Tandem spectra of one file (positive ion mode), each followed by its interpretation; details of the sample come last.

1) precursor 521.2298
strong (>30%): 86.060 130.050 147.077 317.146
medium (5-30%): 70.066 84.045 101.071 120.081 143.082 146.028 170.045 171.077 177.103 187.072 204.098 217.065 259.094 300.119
By mass alone: 171.077 C7H11N2O3+, 147.077 C5H11N2O3+, 143.082 C6H11N2O2+, 130.050 C5H8NO3+, 86.060 C4H8NO+. No confident formula. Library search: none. Observed at 156 s.

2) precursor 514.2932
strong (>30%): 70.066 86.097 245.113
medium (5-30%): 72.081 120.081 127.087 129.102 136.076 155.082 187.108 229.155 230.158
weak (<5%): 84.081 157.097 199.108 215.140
By mass alone: 136.076 C8H10NO+, 129.102 C6H13N2O+, 86.097 C5H12N+, 72.081 C4H10N+, 70.066 C4H8N+. No confident formula. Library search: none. Observed at 281 s.

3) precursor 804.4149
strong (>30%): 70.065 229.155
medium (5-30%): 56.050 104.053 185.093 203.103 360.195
By mass alone: 70.065 C4H8N+, 56.050 C3H6N+. No confident formula. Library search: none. Observed at 304 s.

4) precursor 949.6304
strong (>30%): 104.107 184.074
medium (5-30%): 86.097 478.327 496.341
By mass alone: 104.107 C5H14NO+, 86.097 C5H12N+. No confident formula. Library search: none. Observed at 697 s.

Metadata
Source given for the study: 818|Bacteroides thetaiotaomicron
Acquired on: Q Exactive
Extract: C18 SPE, methanol-water (1:1)
Medium: PSB
Treatment: Mayonnaise extract
Method: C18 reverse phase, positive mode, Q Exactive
Time: 72 h
Study: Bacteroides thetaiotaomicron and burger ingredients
